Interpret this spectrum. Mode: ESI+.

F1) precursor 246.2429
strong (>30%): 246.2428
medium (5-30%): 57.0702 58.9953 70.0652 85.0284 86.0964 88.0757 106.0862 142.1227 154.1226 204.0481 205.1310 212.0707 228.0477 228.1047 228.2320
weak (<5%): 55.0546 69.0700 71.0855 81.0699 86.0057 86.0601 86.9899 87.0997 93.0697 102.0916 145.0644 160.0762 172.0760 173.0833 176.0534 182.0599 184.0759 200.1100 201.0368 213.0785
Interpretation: Ion formula probably C14H32NO2+. Observed at 2.6 min.

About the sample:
Species: Mus musculus
Mass spectrometer: Q Exactive
Preparation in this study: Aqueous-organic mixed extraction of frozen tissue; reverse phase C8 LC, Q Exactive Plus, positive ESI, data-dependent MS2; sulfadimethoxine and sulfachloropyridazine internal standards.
Setting: 7.5 cm from anus
Material: large intestine tissue
Treatment: Trypanosoma cruzi infection
Method: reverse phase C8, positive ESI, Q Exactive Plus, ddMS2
Time: 89 days post infection
Health: Chagas disease
Data set: Mice GIMap Large-Intestine Positive
MassIVE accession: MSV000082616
